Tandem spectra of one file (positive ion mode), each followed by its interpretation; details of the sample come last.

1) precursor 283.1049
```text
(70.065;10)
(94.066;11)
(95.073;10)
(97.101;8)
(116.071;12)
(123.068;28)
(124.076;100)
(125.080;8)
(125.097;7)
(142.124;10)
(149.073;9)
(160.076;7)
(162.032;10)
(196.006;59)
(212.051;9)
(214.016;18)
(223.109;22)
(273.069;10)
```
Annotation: [M+Na]+ of C14H16N2O3; a weak lead is 3-(1H-indol-3-yl)-2-(2-oxopropylamino)propanoic acid, CC(=O)CNC(Cc1c[nH]c2ccccc12)C(=O)O or something close to it. This ion alone may not settle the call. Estimated probability 0.50. tR 6.5 min.
Assigned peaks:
- 70.065 C4H8N+
- 94.066 C6H8N+
- 97.101 C7H13+
- 116.071 C5H10NO2+
- 123.068 C7H9NO+•
- 124.076 C7H10NO+
- 125.097 C8H13O+
- 160.076 C10H10NO+
- 223.109 C11H15N2O3+

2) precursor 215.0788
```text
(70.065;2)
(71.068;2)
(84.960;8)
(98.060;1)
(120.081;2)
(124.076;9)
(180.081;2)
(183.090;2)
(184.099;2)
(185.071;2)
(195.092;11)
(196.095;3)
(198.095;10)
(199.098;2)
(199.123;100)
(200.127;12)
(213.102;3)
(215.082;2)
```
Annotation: Ion formula C10H12N2NaO2+; adduct and structure open. This ion alone may not settle the call. Much of the strong signal is not assigned to this ion. tR 7.4 min.

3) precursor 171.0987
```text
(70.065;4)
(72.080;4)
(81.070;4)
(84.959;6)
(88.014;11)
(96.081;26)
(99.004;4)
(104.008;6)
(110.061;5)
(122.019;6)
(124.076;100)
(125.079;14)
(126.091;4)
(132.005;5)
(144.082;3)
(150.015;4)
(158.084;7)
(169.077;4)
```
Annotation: Small ions: 124.076 C7H10NO+, 96.081 C6H10N+. tR 6.9 min.

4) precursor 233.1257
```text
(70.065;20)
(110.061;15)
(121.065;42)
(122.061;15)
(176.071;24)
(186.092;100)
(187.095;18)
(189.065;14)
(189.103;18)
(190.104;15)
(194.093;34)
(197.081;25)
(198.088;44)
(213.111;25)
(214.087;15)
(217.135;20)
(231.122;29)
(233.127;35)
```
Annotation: Ion formula C11H18N2NaO2+; adduct and structure open. This ion alone may not settle the call. tR 8.9 min.

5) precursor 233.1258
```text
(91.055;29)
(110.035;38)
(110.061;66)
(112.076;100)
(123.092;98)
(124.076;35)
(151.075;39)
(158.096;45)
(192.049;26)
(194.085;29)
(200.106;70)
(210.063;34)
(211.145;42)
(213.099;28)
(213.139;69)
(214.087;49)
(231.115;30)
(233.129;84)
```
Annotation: Small ions: 124.076 C7H10NO+, 123.092 C7H11N2+, 112.076 C6H10NO+, 110.061 C6H8NO+, 91.055 C7H7+. tR 8.3 min.

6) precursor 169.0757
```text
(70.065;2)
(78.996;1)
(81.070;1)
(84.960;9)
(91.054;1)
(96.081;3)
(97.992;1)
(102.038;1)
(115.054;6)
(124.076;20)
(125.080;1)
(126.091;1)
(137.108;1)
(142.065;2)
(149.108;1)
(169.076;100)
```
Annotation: Best ion formula, uncertain: C11H9N2+. A better scan would help confirm this. tR 7.3 min.

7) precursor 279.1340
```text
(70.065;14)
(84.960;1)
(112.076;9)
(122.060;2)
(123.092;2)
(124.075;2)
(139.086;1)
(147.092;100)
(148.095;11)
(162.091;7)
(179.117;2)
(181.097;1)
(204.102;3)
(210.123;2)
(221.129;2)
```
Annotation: [M+H]+ of C14H18N2O4; a weak lead is alpha-ribazole, Cc1cc2ncn(C3OC(CO)C(O)C3O)c2cc1C or something close to it. Class: Nucleoside and nucleotide analogues. Estimated probability 0.52. tR 6.1 min.
Assigned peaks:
- 70.065 C4H8N+
- 112.076 C6H10NO+
- 147.092 C9H11N2+
- 162.091 C10H12NO+
Structure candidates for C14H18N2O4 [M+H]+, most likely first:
- alpha-ribazole, Cc1cc2ncn(C3OC(CO)C(O)C3O)c2cc1C, p=0.47
- none of these, p=0.53

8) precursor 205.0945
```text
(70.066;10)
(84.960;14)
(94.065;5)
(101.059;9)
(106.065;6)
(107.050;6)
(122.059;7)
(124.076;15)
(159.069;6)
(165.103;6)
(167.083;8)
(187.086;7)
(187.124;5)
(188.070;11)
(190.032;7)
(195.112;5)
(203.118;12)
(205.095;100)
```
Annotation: Ion formula C9H14N2NaO2+; adduct and structure open. This ion alone may not settle the call. tR 5.3 min.

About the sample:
Source: Streptomyces
MS platform: maXis
Preparation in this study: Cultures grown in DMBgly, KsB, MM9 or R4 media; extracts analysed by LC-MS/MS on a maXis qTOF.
Medium: R4
Strain: SW4
Project: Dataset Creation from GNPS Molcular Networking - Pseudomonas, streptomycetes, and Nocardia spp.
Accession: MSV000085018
